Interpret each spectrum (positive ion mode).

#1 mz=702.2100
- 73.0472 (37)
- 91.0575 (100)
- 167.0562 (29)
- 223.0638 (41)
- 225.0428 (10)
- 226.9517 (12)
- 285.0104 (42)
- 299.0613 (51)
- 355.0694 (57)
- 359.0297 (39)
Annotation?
Reads as siloxane background ion. tR 508 s.

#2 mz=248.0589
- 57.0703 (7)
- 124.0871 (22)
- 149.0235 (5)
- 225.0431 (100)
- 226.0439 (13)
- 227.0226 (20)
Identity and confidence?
Reads as siloxane background ion. tR 524 s.

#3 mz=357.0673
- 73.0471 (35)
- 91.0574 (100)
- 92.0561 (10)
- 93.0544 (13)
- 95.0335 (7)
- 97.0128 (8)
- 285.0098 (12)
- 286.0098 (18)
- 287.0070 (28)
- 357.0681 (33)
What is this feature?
Fragments with one fitting formula: 93.0544 C3H9O3+. No formula scored well. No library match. tR 529 s.

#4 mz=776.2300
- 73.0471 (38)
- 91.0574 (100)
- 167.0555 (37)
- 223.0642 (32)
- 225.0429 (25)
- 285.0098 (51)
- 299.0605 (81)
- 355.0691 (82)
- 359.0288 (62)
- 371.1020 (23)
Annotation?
Reads as siloxane background ion. tR 543 s.

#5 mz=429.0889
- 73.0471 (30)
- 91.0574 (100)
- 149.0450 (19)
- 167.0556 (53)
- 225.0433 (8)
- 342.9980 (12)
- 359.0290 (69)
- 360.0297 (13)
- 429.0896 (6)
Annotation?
Reads as siloxane background ion. tR 529 s.

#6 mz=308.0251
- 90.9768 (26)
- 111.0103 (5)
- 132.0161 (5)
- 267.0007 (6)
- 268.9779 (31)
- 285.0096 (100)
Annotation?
Reads as siloxane background ion. tR 530 s.

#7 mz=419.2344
- 57.0704 (23) = C4H9+
- 251.0469 (100) = C12H12O4P+ loss of C12H24
- 252.0504 (5)
- 307.1091 (59) = C16H20O4P+ loss of C8H16
- 308.1128 (4)
- 363.1722 (58) = C20H28O4P+ loss of C4H8
- 364.1766 (5)
Best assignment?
Tentatively CC(C)(C)c1ccc(OP(=O)(O)Oc2ccccc2C(C)(C)C)c(C(C)(C)C)c1 or a related isomer (C24H35O4P, [M+H]+). tR 497 s.
Ranked candidates for C24H35O4P [M+H]+: CC(C)(C)c1ccc(OP(=O)(O)Oc2ccccc2C(C)(C)C)c(C(C)(C)C)c1 (0.22); CC(C)(C)c1ccc(OP(=O)(O)Oc2ccc(C(C)(C)C)cc2C(C)(C)C)cc1 (in silico) (0.05); something else (0.73)

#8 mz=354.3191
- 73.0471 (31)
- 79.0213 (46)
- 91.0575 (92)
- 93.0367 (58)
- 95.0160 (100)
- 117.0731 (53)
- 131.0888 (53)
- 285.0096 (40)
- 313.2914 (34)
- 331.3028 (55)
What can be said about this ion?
No formula scored well. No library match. tR 542 s.

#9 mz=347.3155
- 57.0703 (29) = C4H9+
- 64.9778 (6)
- 71.0858 (27) = C5H11+
- 80.9478 (9)
- 85.1014 (18) = C6H13+
- 89.0598 (100)
- 90.9770 (8)
- 133.0860 (17)
- 151.0966 (32) = C6H15O4+ loss of C14H28
- 315.1355 (5)
Which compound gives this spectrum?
Tentatively 2-[2-(2-tetradecoxyethoxy)ethoxy]ethanol, CCCCCCCCCCCCCCOCCOCCOCCO or a related isomer (C20H42O4, [M+H]+). tR 479 s.
Ranked candidates for C20H42O4 [M+H]+: 2-[2-(2-tetradecoxyethoxy)ethoxy]ethanol, CCCCCCCCCCCCCCOCCOCCOCCO (0.69); something else (0.31)

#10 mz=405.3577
- 57.0704 (28) = C4H9+
- 64.9778 (32)
- 71.0858 (25) = C5H11+
- 85.1015 (7) = C6H13+
- 89.0598 (100)
- 133.0862 (28)
- 195.1225 (13) = C8H19O5+
- 200.9521 (10)
- 266.2091 (6)
- 360.3248 (23)
Identity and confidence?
Tentatively 2-[2-[2-(2-pentadecoxyethoxy)ethoxy]ethoxy]ethanol, CCCCCCCCCCCCCCCOCCOCCOCCOCCO or a related isomer (C23H48O5, [M+H]+). Class: Organooxygen compounds. tR 501 s.
Ranked candidates for C23H48O5 [M+H]+: 2-[2-[2-(2-pentadecoxyethoxy)ethoxy]ethoxy]ethanol, CCCCCCCCCCCCCCCOCCOCCOCCOCCO (0.65); something else (0.35)

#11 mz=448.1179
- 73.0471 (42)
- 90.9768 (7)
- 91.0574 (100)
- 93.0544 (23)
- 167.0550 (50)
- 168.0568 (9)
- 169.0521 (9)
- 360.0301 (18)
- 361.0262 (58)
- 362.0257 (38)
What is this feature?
Reads as metal adduct ion. tR 530 s.

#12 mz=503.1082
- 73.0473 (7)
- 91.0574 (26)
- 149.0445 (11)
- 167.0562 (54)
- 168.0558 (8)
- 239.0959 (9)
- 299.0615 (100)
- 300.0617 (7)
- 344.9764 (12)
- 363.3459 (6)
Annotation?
Reads as siloxane background ion. tR 487 s.

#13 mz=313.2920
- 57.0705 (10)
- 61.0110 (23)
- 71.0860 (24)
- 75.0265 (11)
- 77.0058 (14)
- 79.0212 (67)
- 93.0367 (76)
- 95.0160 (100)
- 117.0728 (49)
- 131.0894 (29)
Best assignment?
Fragments with one fitting formula: 71.0860 C5H11+, 57.0705 C4H9+. No formula scored well. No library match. tR 485 s.

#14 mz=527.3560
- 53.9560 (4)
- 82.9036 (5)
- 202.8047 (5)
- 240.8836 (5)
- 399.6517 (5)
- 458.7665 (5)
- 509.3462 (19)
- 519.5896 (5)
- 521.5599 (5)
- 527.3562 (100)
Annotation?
Precursor loses H2O to 509.3462. Candidate ion formulas, none certain: C29H51O8+ (score 0.21, explains 20%). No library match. tR 517 s.

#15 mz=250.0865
- 67.0547 (3)
- 81.0702 (8)
- 95.0857 (13)
- 105.0336 (33) = C7H5O+ loss of C9H7NO
- 109.1014 (8)
- 204.0815 (23) = C15H10N+ loss of CH2O2
- 232.0759 (100) = C16H10NO+ loss of H2O
- 233.0790 (13)
- 250.0866 (23) = precursor
Best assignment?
Tentatively 2-Cyano-3,3-diphenylacrylic acid, N#CC(C(=O)O)=C(c1ccccc1)c1ccccc1 (C16H11NO2, [M+H]+). tR 477 s.
Ranked candidates for C16H11NO2 [M+H]+: 2-Cyano-3,3-diphenylacrylic acid, N#CC(C(=O)O)=C(c1ccccc1)c1ccccc1 (0.66); something else (0.34)

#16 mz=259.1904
- 55.0549 (6) = C4H7+
- 57.0706 (22) = C4H9+
- 71.0859 (32) = C5H11+ loss of C9H16O4
- 83.0498 (7) = C5H7O+ loss of C9H20O3
- 101.0598 (77) = C5H9O2+ loss of C9H18O2
- 111.0443 (70) = C6H7O2+ loss of C8H20O2
- 129.0547 (100) = C6H9O3+ loss of C8H18O
- 147.0653 (82) = C6H11O4+ loss of C8H16
- 220.7466 (4)
- 256.9867 (4)
Identity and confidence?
[M+H]+ of C14H26O4; probably Mono(2-ethylhexyl) adipate, CCCCC(CC)COC(=O)CCCCC(=O)O or a near isomer. Class: Fatty Acyls. tR 544 s.
Ranked candidates for C14H26O4 [M+H]+: Mono(2-ethylhexyl) adipate, CCCCC(CC)COC(=O)CCCCC(=O)O (0.40); Diisobutyl adipate, CC(C)COC(=O)CCCCC(=O)OCC(C)C (0.04); something else (0.56)

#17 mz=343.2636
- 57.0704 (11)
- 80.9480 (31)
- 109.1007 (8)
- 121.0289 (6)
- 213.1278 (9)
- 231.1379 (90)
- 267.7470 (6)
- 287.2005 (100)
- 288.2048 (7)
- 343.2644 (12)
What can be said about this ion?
Precursor loses C4H8 to 287.2005. Fragments with one fitting formula: 109.1007 C8H13+, 57.0704 C4H9+. No formula scored well. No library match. tR 482 s.

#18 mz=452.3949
- 57.0706 (12) = C4H9+
- 67.9924 (6)
- 71.0861 (11) = C5H11+
- 80.9481 (7)
- 85.1015 (8) = C6H13+
- 89.0598 (100)
- 133.0862 (50)
- 239.1505 (14)
Best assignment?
Tentatively CCCCCCCCCCCCCCOCCOCCOCCOCCOCCO or a related isomer (C24H50O6, [M+NH4]+). tR 477 s.
Ranked candidates for C24H50O6 [M+NH4]+: CCCCCCCCCCCCCCOCCOCCOCCOCCOCCO (0.53); something else (0.47)

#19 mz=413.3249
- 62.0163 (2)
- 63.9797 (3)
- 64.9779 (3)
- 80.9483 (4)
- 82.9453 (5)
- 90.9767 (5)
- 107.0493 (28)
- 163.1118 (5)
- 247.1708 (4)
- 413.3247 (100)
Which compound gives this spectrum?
Fragments with one fitting formula: 163.1118 C11H15O+, 107.0493 C7H7O+. Candidate ion formulas, none certain: C24H45O5+ (score 0.13, explains 44%). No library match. tR 477 s.

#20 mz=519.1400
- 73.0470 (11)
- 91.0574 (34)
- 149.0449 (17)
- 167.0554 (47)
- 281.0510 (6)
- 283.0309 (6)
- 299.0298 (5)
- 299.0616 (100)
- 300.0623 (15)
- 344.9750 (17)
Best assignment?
Reads as siloxane background ion. tR 495 s.

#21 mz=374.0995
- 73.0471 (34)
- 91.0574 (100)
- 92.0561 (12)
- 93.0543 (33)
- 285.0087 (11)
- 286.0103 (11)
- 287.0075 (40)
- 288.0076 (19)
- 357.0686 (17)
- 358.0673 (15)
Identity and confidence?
Fragments with one fitting formula: 93.0543 C3H9O3+. No formula scored well. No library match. tR 496 s.

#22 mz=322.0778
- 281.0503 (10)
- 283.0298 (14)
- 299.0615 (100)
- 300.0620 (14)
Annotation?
Reads as siloxane background ion. tR 495 s.

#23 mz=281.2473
- 69.0703 (7) = C5H9+
- 81.0701 (5) = C6H9+
- 83.0857 (6) = C6H11+ loss of C12H22O2
- 85.0285 (100) = C4H5O2+ loss of C14H28
- 95.0858 (11) = C7H11+ loss of C11H22O2
- 97.1012 (7) = C7H13+ loss of C11H20O2
- 109.1012 (5) = C8H13+ loss of C10H20O2
- 113.0598 (3)
- 205.1954 (7) = C15H25+ loss of C3H8O2
- 281.2473 (35) = precursor
What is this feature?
C18H33O2+; most likely C18H32O2 as [M+H]+. No structure assigned. tR 500 s.
Ranked candidates for C18H32O2 [M+H]+: CCCCCCCCCCCCC1CC(=O)C=C(C)O1 (in silico) (0.13); 5,5-dihexylcyclohexane-1,3-dione, CCCCCCC1(CCCCCC)CC(=O)CC(=O)C1 (0.07); something else (0.80)

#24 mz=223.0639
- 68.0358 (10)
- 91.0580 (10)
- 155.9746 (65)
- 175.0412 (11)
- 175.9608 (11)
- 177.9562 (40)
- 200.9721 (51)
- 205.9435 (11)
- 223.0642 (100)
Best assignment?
Reads as metal adduct ion. tR 542 s.

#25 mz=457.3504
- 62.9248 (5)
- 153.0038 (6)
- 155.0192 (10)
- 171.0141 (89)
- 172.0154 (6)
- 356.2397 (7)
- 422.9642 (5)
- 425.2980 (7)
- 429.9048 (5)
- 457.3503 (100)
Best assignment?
Ion formula C24H50NaO6+; adduct and structure open. This ion alone may not settle the call. tR 478 s.

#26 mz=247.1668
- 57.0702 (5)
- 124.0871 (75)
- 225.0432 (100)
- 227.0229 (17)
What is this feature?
Tentative composition C12H19N6+. This ion alone may not settle the call. Some main peaks are unassigned, so the spectrum may be mixed. tR 541 s.

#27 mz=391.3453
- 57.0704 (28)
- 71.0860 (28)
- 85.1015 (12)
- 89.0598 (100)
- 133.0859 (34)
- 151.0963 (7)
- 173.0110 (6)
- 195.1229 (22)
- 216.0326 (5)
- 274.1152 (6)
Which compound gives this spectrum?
Fragments with one fitting formula: 133.0859 C6H13O3+, 89.0598 C4H9O2+, 85.1015 C6H13+, 71.0860 C5H11+, 57.0704 C4H9+. Often a marker: 133.0859 (polyethylene glycol unit), 89.0598 (polyethylene glycol unit); isomers are possible. No formula scored well. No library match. tR 477 s.

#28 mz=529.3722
- 185.7756 (5)
- 188.0293 (9)
- 212.9051 (4)
- 215.0531 (6) = C7H12NaO6+
- 287.1107 (100) = C11H20NaO7+
- 288.1122 (8)
- 379.7872 (4)
- 455.2982 (45) = C23H44NaO7+ loss of C4H10O
- 456.2992 (5)
- 529.3684 (39) = precursor
Identity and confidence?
Tentative composition C27H54NaO8+. tR 539 s.

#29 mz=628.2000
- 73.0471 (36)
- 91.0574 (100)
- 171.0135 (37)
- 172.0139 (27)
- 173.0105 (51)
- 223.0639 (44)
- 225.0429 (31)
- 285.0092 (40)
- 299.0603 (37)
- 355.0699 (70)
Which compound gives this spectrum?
Reads as siloxane background ion. tR 506 s.

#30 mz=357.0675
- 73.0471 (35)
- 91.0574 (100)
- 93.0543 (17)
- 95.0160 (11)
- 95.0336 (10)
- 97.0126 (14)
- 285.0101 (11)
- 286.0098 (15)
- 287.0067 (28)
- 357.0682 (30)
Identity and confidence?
Fragments with one fitting formula: 93.0543 C3H9O3+. No formula scored well. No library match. tR 491 s.

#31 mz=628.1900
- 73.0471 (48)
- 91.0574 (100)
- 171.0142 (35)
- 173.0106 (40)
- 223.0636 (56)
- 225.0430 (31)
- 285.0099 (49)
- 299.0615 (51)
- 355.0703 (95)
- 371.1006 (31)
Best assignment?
Reads as siloxane background ion. tR 517 s.

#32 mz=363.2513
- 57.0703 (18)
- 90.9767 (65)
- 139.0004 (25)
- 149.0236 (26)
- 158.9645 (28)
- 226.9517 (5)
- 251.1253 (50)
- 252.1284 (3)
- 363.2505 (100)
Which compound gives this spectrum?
Ion formula C20H36NaO4+; adduct and structure open. tR 522 s.

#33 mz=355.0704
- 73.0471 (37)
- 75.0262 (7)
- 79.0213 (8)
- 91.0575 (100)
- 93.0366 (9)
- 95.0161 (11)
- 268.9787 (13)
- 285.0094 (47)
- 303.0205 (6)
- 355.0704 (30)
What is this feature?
Reads as siloxane background ion. tR 543 s.

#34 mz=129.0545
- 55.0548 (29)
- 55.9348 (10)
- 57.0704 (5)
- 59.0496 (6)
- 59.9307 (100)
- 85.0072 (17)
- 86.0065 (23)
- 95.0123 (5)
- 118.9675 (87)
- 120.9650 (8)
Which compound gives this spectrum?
Tentative composition C6H9O3+. Possibly formed in the source. Some main peaks are unassigned, so the spectrum may be mixed. tR 546 s.

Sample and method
Organism or sample type: Rattus
MS platform: Q Exactive
Preparation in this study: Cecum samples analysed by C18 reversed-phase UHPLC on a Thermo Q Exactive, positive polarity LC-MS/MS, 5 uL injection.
Material: standard mix
Method: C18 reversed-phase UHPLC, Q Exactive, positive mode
Run type: standard
Title: SEED - Rat Cecum
Accession: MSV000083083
